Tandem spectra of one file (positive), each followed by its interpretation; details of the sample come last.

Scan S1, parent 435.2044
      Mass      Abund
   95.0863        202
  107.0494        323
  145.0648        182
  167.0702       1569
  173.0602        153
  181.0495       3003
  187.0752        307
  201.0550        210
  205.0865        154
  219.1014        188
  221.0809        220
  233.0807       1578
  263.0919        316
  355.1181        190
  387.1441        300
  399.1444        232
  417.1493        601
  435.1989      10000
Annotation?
By mass alone: 107.0494 C7H7O+, 95.0863 C7H11+. Formula candidates: C23H32ClN2O4+ 0.15. tR 3.7 min.

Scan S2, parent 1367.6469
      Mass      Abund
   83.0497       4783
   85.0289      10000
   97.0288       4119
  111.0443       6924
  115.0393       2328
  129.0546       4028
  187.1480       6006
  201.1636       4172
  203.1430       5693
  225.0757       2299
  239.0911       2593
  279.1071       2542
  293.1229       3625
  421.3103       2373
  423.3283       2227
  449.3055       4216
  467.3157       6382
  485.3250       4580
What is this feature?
Tentative composition C64H103O31+. Estimated probability 0.86. tR 3.8 min.
Fragment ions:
467.3157 C30H43O4+
449.3055 C30H41O3+
421.3103 C29H41O2+
293.1229 C12H21O8+
279.1071 C11H19O8+
239.0911 C12H15O5+
225.0757 C11H13O5+
203.1430 C14H19O+
201.1636 C15H21+
187.1480 C14H19+
129.0546 C6H9O3+
115.0393 C5H7O3+
111.0443 C6H7O2+
97.0288 C5H5O2+
85.0289 C4H5O2+
83.0497 C5H7O+

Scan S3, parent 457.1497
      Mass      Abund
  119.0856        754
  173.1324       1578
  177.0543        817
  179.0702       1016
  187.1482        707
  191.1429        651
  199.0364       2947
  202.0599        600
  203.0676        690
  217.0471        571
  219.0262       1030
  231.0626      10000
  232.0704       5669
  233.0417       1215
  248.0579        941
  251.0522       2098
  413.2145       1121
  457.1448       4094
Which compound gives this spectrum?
By mass alone: 173.1324 C13H17+, 119.0856 C9H11+. tR 3.8 min.

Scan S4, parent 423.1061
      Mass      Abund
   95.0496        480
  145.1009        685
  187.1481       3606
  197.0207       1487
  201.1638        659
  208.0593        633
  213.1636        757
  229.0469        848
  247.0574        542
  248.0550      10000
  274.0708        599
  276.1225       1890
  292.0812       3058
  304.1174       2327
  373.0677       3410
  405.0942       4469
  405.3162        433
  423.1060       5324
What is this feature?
C21H20NaO8+; most likely C21H20O8 as [M+Na]+. No structure assigned. tR 3.8 min.

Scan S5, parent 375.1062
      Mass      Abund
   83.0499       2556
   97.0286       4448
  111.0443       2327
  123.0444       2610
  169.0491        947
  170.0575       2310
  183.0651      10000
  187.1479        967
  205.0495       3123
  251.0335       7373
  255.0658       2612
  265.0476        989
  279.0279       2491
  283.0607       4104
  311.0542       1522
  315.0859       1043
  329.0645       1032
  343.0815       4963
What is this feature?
C19H19O8+; most likely C19H18O8 as [M+H]+. No structure assigned. Estimated probability 0.75. tR 3.8 min.
Fragment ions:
343.0815 C18H15O7+ (CH4O lost)
315.0859 C17H15O6+ (C2H4O2 lost)
283.0607 C16H11O5+ (C3H8O3 lost)
255.0658 C15H11O4+
205.0495 C11H9O4+
183.0651 C9H11O4+
170.0575 C8H10O4+•
169.0491 C8H9O4+
123.0444 C7H7O2+
111.0443 C6H7O2+
97.0286 C5H5O2+
83.0499 C5H7O+

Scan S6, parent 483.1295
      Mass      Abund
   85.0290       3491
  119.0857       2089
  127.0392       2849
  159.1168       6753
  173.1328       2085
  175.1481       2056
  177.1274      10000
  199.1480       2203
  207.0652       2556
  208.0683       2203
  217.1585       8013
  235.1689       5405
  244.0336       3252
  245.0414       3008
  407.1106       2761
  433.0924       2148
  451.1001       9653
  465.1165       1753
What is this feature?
By mass alone: 173.1328 C13H17+, 159.1168 C12H15+, 127.0392 C6H7O3+, 119.0857 C9H11+, 85.0290 C4H5O2+. tR 3.9 min.

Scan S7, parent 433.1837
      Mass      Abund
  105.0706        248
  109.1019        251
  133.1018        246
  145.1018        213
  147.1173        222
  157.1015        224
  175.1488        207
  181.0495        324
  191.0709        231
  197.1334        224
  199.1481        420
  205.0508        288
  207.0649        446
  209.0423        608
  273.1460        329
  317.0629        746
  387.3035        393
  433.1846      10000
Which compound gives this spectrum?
Tentative composition C21H30NaO8+. Estimated probability 0.54. tR 4.0 min.
Possible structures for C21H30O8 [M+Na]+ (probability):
Hymenolane, CC(=O)OC1C(OC(C)=O)C2C(C)CC3OC(=O)C(C)C3CC2(C)C1OC(C)=O, p=0.14
other, p=0.86
Fragment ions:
433.1846 C21H30NaO8+ (precursor)
317.0629 C14H14NaO7+
273.1460 C15H22NaO3+
209.0423 C8H10NaO5+
207.0649 C11H11O4+
205.0508 C11H9O4+
199.1481 C15H19+
197.1334 C15H17+
191.0709 C11H11O3+
181.0495 C9H9O4+
175.1488 C13H19+
157.1015 C12H13+
147.1173 C11H15+
145.1018 C11H13+
133.1018 C10H13+
109.1019 C8H13+
105.0706 C8H9+

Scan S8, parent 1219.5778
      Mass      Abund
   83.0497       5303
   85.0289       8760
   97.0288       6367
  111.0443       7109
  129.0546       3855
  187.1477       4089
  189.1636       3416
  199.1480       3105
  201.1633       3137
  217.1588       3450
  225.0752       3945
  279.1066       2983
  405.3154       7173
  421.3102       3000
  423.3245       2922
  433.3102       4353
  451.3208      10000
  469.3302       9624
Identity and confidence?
Tentatively CC1OC(OC2C(OC(=O)C34CCC(C)(C)CC3C3=CCC5C6(C)CC(O)C(OC7OC(CO)C(O)C(OC8OC(CO)C(O)C(O)C8O)C7O)C(C)(C(=O)O)C6CCC5(C)C3(C)CC4)OCC(O)C2O)C(O)C(O)C1OC1OCC(O)C(O)C1O or a related isomer (C58H92O28, [M+H-H2O]+). Likely class: Prenol lipids. Estimated probability 0.51. tR 4.0 min.
Fragment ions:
451.3208 C30H43O3+
433.3102 C30H41O2+
421.3102 C29H41O2+
405.3154 C29H41O+
225.0752 C11H13O5+
217.1588 C15H21O+
201.1633 C15H21+
199.1480 C15H19+
189.1636 C14H21+
187.1477 C14H19+
129.0546 C6H9O3+
111.0443 C6H7O2+
97.0288 C5H5O2+
85.0289 C4H5O2+
83.0497 C5H7O+

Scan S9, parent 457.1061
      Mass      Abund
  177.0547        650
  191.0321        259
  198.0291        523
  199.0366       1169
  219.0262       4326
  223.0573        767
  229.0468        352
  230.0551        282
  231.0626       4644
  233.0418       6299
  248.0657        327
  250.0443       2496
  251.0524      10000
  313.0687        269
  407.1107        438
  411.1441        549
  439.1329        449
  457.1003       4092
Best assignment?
Formula candidates: C16H22N2NaO12+ 0.35. tR 4.0 min.

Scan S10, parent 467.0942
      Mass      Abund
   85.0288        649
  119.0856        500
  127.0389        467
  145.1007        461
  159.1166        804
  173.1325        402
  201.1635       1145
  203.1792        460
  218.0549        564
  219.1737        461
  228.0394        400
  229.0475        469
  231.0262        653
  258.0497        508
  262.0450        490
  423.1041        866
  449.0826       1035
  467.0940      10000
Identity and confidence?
C22H20NaO10+; most likely C22H20O10 as [M+Na]+. No structure assigned. Estimated probability 0.93. tR 4.0 min.
Possible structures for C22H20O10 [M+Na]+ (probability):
Enterocin, COc1cc(C2C3(O)C(O)C4CC2(O)C(O)(C(=O)O4)C3C(=O)c2ccccc2)oc(=O)c1, p=0.08
JBIR-85, COc1cc(O)c2c(c1O)C(=O)C13CC4C(CC1C(C)=O)OC(=O)C4(OC)C(O)=C3C2=O, p=0.04
other, p=0.88
Fragment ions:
467.0940 C22H20NaO10+ (precursor)
262.0450 C11H11NaO6+•
258.0497 C12H11NaO5+•
231.0262 C10H8NaO5+
229.0475 C11H10NaO4+
228.0394 C11H9NaO4+•
218.0549 C10H11NaO4+•
159.1166 C12H15+
145.1007 C11H13+
127.0389 C6H7O3+
119.0856 C9H11+
85.0288 C4H5O2+

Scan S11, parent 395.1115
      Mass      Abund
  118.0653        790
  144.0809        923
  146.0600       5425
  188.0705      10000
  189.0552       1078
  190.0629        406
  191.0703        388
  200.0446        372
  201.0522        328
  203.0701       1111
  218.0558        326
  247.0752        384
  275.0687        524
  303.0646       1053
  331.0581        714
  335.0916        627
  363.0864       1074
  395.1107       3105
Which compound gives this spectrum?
Losses from the precursor: CH4O to 363.0864. By mass alone: 144.0809 C10H10N+, 118.0653 C8H8N+. Formula candidates: C17H20ClN4O5+ 0.15. tR 4.0 min.

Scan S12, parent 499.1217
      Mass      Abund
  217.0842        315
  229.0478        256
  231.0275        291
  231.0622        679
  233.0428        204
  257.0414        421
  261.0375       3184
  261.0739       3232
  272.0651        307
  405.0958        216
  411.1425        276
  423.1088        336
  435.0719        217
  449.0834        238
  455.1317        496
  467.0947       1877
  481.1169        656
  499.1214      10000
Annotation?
Tentative composition C23H24NaO11+. Estimated probability 0.54. tR 4.0 min.
Fragment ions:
499.1214 C23H24NaO11+ (precursor)
467.0947 C22H20NaO10+ (CH4O lost)
455.1317 C22H24NaO9+ (CO2 lost)
423.1088 C23H19O8+ (H5NaO3 lost)
411.1425 C21H24NaO7+ (C2O4 lost)
405.0958 C21H18NaO7+ (C2H6O4 lost)
261.0739 C12H14NaO5+
261.0375 C11H10NaO6+
233.0428 C10H10NaO5+
231.0275 C10H8NaO5+
229.0478 C11H10NaO4+
217.0842 C11H14NaO3+

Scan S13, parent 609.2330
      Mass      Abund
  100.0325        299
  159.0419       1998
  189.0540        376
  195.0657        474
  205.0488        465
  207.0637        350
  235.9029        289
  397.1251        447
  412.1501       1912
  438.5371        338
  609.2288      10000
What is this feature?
Tentatively COc1cc(CC2COC(c3cc(OC)c(OC(CO)C(O)c4ccc(O)c(OC)c4)c(OC)c3)C2CO)ccc1O or a related isomer (C31H38O11, [M+Na]+). Estimated probability 0.51. tR 4.0 min.
Possible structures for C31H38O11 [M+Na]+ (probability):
COc1cc(CC2COC(c3cc(OC)c(OC(CO)C(O)c4ccc(O)c(OC)c4)c(OC)c3)C2CO)ccc1O, p=0.25
COc1cc(C(O)C(CO)Oc2c(OC)cc(C3Oc4c(OC)cc(CCCO)cc4C3CO)cc2OC)ccc1O, p=0.24
other, p=0.51
Fragment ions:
609.2288 C31H38NaO11+ (precursor)
412.1501 C21H25NaO7+•
397.1251 C20H22NaO7+
207.0637 C9H12NaO4+
195.0657 C10H11O4+
159.0419 C8H8NaO2+

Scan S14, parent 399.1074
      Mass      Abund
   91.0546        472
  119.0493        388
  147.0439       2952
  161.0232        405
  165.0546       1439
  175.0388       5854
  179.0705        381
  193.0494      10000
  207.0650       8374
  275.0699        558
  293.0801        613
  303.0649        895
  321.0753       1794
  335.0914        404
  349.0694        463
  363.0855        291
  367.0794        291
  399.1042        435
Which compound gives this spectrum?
Tentative composition C21H19O8+. Estimated probability 0.54. tR 4.1 min.
Fragment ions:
399.1042 C21H19O8+ (precursor)
335.0914 C20H15O5+ (CH2O2 + H2O lost)
321.0753 C19H13O5+ (C2H6O3 lost)
303.0649 C19H11O4+ (C2H8O4 lost)
275.0699 C18H11O3+
207.0650 C11H11O4+
193.0494 C10H9O4+
175.0388 C10H7O3+
165.0546 C9H9O3+
161.0232 C9H5O3+
147.0439 C9H7O2+
91.0546 C7H7+

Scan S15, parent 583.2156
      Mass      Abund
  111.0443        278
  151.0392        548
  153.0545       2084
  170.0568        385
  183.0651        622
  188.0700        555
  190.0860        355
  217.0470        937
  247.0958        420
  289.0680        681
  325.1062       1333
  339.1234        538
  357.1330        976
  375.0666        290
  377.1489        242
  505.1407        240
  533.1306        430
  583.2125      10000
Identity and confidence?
By mass alone: 111.0443 C6H7O2+. tR 4.1 min.

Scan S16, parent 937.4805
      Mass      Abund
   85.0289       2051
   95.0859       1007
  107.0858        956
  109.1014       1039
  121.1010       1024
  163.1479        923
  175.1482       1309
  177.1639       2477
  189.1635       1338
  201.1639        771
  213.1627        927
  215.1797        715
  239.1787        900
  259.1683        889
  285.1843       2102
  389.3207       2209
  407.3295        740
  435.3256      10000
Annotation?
By mass alone: 163.1479 C12H19+, 121.1010 C9H13+, 109.1014 C8H13+, 107.0858 C8H11+, 95.0859 C7H11+, 85.0289 C4H5O2+. tR 4.1 min.

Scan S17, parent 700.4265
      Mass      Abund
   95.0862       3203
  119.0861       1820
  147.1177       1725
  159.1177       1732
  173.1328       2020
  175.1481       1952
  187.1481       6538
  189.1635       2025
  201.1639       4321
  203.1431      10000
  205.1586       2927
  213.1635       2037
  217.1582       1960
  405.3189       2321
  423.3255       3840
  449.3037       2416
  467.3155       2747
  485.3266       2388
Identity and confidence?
[M+NH4]+ of C36H58O12; probably CC1(C)CCC2(C(=O)OC3OC(CO)C(O)C(O)C3O)CCC3(C)C(=CCC4C5(C)CC(O)C(O)C(CO)(CO)C5CCC43C)C2C1O or a near isomer. Estimated probability 0.70. tR 4.1 min.
Fragment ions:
217.1582 C15H21O+
213.1635 C16H21+
205.1586 C14H21O+
203.1431 C14H19O+
201.1639 C15H21+
189.1635 C14H21+
187.1481 C14H19+
175.1481 C13H19+
173.1328 C13H17+
159.1177 C12H15+
147.1177 C11H15+
119.0861 C9H11+
95.0862 C7H11+

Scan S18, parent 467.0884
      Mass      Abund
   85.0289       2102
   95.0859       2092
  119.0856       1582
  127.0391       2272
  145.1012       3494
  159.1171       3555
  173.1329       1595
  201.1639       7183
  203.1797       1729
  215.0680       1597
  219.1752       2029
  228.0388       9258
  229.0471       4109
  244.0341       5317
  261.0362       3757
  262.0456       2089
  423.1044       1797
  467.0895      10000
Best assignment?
By mass alone: 173.1329 C13H17+, 159.1171 C12H15+, 145.1012 C11H13+, 127.0391 C6H7O3+, 119.0856 C9H11+, 95.0859 C7H11+, 85.0289 C4H5O2+. Formula candidates: C17H24ClN2O9S+ 0.13. tR 4.2 min.

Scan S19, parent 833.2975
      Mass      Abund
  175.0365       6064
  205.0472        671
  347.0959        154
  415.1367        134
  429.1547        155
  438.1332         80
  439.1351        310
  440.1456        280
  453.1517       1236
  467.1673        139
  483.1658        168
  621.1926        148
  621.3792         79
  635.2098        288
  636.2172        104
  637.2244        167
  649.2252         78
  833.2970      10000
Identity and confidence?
C42H50NaO16+; most likely C42H50O16 as [M+Na]+. No structure assigned. Estimated probability 0.83. tR 4.2 min.
Possible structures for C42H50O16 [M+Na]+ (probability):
COc1cc(C(O)C(CO)Oc2c(OC)cc(C3OCC4C(c5cc(OC)c(OC(CO)C(O)c6ccc(O)c(OC)c6)c(OC)c5)OCC34)cc2OC)ccc1O, p=0.22
COc1cc(C(O)C(CO)Oc2ccc(C(O)C(CO)Oc3c(OC)cc(C4OCC5C(c6cc(OC)c(O)c(OC)c6)OCC45)cc3OC)cc2OC)ccc1O, p=0.06
COc1cc(C(O)C(CO)Oc2c(OC)cc(C(O)C(CO)Oc3c(OC)cc(C4Oc5c(OC)cc(C=CCO)cc5C4CO)cc3OC)cc2OC)ccc1O, p=0.05
COc1cc(C(O)C(CO)Oc2c(OC)cc(C3OCC4C(c5cc(OC)c(OC(CO)C(O)c6cccc(O)c6OC)c(OC)c5)OCC34)cc2OC)ccc1O, p=0.04
other, p=0.63
Fragment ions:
833.2970 C42H50NaO16+ (precursor)
635.2098 C32H36NaO12+
453.1517 C23H26NaO8+
439.1351 C31H19O3+
205.0472 C9H10NaO4+
175.0365 C8H8NaO3+

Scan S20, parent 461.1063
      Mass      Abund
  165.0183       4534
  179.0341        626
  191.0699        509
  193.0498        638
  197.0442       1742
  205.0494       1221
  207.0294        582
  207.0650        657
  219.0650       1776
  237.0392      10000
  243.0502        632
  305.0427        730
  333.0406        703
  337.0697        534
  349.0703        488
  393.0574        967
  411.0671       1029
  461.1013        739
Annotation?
Formula candidates: C16H22N4O10P+ 0.34. tR 4.2 min.

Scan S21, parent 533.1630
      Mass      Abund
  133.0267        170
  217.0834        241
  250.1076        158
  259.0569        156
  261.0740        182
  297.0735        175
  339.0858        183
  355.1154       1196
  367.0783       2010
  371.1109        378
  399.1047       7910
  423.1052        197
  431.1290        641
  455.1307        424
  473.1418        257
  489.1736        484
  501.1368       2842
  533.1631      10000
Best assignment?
Tentative composition C24H30NaO12+. Estimated probability 0.79. tR 4.2 min.
Fragment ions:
533.1631 C24H30NaO12+ (precursor)
501.1368 C23H26NaO11+ (CH4O lost)
489.1736 C23H30NaO10+ (CO2 lost)
455.1307 C22H24NaO9+ (C2H6O3 lost)
399.1047 C19H20NaO8+
371.1109 C18H20NaO7+
367.0783 C18H16NaO7+
355.1154 C18H20NaO6+

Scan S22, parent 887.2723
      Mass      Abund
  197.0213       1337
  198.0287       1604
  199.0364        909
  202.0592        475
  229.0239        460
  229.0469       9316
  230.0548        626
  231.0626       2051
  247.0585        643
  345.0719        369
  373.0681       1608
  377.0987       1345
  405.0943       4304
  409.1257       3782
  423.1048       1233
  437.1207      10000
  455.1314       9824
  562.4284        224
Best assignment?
Tentative composition C44H48NaO18+. Estimated probability 0.70. tR 4.3 min.
Fragment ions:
455.1314 C22H24NaO9+
437.1207 C22H22NaO8+
423.1048 C21H20NaO8+
409.1257 C21H22NaO7+
405.0943 C21H18NaO7+
373.0681 C20H14NaO6+
247.0585 C11H12NaO5+
231.0626 C11H12NaO4+
229.0469 C11H10NaO4+
199.0364 C10H8NaO3+
198.0287 C10H7NaO3+•
197.0213 C10H6NaO3+

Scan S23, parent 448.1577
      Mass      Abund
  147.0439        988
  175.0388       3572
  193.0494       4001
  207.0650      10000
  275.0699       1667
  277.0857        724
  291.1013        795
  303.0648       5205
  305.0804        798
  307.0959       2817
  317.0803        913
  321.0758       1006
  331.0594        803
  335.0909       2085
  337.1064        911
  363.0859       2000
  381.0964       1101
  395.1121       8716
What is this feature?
Likely metal adduct ion. Estimated probability 0.66. tR 4.3 min.

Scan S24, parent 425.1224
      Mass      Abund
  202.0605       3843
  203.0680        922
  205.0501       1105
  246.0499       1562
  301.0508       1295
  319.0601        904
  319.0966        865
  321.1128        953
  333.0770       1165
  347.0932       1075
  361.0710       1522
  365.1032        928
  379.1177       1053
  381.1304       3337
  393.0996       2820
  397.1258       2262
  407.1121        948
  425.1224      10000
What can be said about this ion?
Tentative composition C23H21O8+. tR 4.3 min.

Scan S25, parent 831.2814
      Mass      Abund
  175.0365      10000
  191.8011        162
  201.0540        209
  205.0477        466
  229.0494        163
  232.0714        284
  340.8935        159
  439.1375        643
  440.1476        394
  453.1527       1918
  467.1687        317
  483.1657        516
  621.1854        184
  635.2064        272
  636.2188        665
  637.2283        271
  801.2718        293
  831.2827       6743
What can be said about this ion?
C42H48NaO16+; most likely C42H48O16 as [M+Na]+. No structure assigned. Estimated probability 0.83. tR 4.3 min.
Possible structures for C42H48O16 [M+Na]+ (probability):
COc1cc(C(=O)C(CO)Oc2c(OC)cc(C3OCC4C(c5cc(OC)c(OC(CO)C(O)c6ccc(O)c(OC)c6)c(OC)c5)OCC34)cc2OC)ccc1O (in silico), p=0.07
COc1cc(C(=O)C(CO)Oc2ccc(C(O)C(CO)Oc3c(OC)cc(C4OCC5C(c6cc(OC)c(O)c(OC)c6)OCC45)cc3OC)cc2OC)ccc1O (in silico), p=0.03
COc1cc(C(=O)C(CO)Oc2c(OC)cc(C3OCC4C(c5cc(OC)c(OC(CO)C(O)c6cccc(O)c6OC)c(OC)c5)OCC34)cc2OC)ccc1O (in silico), p=0.03
other, p=0.87
Fragment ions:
831.2827 C42H48NaO16+ (precursor)
483.1657 C26H27O9+
453.1527 C23H26NaO8+
439.1375 C22H24NaO8+
205.0477 C9H10NaO4+
175.0365 C8H8NaO3+

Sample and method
Species: Stachytarpheta cayennensis
Mass spectrometer: Q Exactive
Sample: latitude and longitude as deposited: 21.63 N, 158.04 W; method: C18 reverse phase, positive mode, Q Exactive; material: plant; extract: methanol-water (4:1)
Study: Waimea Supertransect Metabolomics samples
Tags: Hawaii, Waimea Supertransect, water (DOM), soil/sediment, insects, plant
